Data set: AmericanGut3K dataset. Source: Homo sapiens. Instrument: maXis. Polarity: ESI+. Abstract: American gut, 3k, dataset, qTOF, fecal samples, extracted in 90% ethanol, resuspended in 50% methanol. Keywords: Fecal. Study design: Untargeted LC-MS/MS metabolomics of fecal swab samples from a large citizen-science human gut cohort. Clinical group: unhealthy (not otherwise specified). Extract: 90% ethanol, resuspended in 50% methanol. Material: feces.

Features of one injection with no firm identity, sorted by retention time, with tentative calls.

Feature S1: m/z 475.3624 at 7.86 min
Mz 89.0608 Int 816, Mz 117.0911 Int 1166 [C6H13O2+], Mz 133.0857 Int 1259, Mz 147.0739 Int 792, Mz 165.0822 Int 769, Mz 171.1370 Int 10000 [C10H19O2+], Mz 172.1137 Int 723, Mz 172.1387 Int 1584, Mz 175.1354 Int 933, Mz 199.1696 Int 6294 [C12H23O2+], Mz 283.2638 Int 2098 [C18H35O2+], Mz 289.2818 Int 769, Mz 300.2676 Int 746, Mz 304.1296 Int 676, Mz 307.1127 Int 676, Mz 324.3339 Int 1584, Mz 473.3243 Int 746, Mz 475.3590 Int 1025 [precursor]
Annotation?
Ion formula probably C26H51O7+.
Structure candidates for C26H50O7 [M+H]+, most likely first: 2-[2-[2-(2-octanoyloxyethoxy)ethoxy]ethoxy]ethyl decanoate, CCCCCCCCCC(=O)OCCOCCOCCOCCOC(=O)CCCCCCC: 12% | CCCCCCCCCC(=O)OCCOCCOCCOCCOC(=O)C(CC)CCCC: 8% | CCCCCCCCCC(=O)OCCOCCOCCOC(=O)CCCCCCCCCO (in silico): 3% | other: 77%

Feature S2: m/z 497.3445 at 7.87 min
Mz 87.0446 Int 167, Mz 89.0599 Int 888, Mz 90.0621 Int 132, Mz 131.0716 Int 184, Mz 133.0845 Int 1145, Mz 135.0939 Int 148, Mz 177.0822 Int 146, Mz 177.1102 Int 507, Mz 178.1136 Int 146, Mz 267.2639 Int 165, Mz 311.2952 Int 5830 [C20H39O2+], Mz 312.2986 Int 1135, Mz 425.2904 Int 148, Mz 494.3156 Int 337, Mz 494.8069 Int 130, Mz 495.3260 Int 761, Mz 495.8270 Int 247, Mz 497.3452 Int 10000 [precursor]
Best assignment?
Ion formula probably C26H50NaO7+.

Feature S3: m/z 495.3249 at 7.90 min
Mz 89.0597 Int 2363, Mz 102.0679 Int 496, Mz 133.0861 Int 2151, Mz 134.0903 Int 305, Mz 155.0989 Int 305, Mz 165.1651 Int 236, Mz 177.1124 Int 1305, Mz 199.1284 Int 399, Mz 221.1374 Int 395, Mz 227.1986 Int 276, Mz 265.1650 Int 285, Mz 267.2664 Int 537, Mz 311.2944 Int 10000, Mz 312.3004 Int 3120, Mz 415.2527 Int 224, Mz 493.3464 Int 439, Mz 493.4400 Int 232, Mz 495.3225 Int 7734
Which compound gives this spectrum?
Fragments with one fitting formula: 133.0861 C6H13O3+, 89.0597 C4H9O2+. Often a marker: 133.0861 (polyethylene glycol unit), 89.0597 (polyethylene glycol unit); isomers are possible. No confident formula. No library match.

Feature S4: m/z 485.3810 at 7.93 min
Mz 83.0868 Int 82, Mz 85.0990 Int 76, Mz 89.0592 Int 285, Mz 115.1140 Int 68, Mz 133.0854 Int 117, Mz 163.1457 Int 69, Mz 173.1528 Int 135 [C10H21O2+], Mz 188.1029 Int 68, Mz 228.2323 Int 69, Mz 268.2683 Int 82, Mz 311.2942 Int 1559 [C20H39O2+], Mz 312.2977 Int 371, Mz 337.3202 Int 73, Mz 377.2139 Int 73, Mz 482.3541 Int 186, Mz 483.3356 Int 221, Mz 483.3757 Int 69, Mz 485.3812 Int 10000
Identity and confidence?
Ion formula probably C28H53O6+. A better scan would help confirm this.
Structure candidates for C28H52O6 [M+H]+, most likely first: C=C(C)C(=O)OCCOCCOCCOC(=O)CCCCCCCCCCCCCCCCC: 20% | other: 80%

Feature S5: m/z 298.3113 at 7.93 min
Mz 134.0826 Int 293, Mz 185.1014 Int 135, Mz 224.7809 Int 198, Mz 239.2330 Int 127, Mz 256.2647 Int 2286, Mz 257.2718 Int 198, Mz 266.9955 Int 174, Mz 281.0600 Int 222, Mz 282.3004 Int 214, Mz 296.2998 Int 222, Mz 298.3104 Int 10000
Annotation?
Composition C19H40NO+; not identified further. A better scan would help confirm this.

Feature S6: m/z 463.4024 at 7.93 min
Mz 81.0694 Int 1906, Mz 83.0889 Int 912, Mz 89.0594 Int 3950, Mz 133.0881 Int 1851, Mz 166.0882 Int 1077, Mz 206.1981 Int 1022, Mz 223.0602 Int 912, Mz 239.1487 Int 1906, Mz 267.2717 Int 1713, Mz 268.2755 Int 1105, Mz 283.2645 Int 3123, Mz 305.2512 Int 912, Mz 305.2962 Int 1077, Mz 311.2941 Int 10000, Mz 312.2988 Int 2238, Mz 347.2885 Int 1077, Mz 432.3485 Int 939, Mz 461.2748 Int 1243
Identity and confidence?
Fragments with one fitting formula: 89.0594 C4H9O2+, 81.0694 C6H9+. Often a marker: 89.0594 (polyethylene glycol unit); isomers are possible. No confident formula. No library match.

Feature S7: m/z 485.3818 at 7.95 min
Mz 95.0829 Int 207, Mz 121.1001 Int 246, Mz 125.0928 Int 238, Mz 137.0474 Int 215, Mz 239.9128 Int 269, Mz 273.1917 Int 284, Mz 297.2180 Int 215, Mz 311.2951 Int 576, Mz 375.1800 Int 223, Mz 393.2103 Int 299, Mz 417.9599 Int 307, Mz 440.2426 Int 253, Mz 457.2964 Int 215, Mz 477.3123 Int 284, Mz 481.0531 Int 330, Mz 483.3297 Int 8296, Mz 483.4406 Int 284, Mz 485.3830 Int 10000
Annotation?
Ion formula probably C28H53O6+. A better scan would help confirm this.

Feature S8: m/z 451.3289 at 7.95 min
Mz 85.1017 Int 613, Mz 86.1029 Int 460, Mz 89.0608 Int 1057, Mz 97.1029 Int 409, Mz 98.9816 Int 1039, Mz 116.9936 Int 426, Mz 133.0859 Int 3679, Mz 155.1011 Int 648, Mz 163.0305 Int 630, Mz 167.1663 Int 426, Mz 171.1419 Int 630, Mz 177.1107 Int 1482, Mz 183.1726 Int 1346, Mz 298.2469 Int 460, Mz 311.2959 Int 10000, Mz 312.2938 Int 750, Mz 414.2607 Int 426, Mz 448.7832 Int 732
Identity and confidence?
Fragments with one fitting formula: 133.0859 C6H13O3+, 85.1017 C6H13+. Often a marker: 133.0859 (polyethylene glycol unit); isomers are possible. No confident formula. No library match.
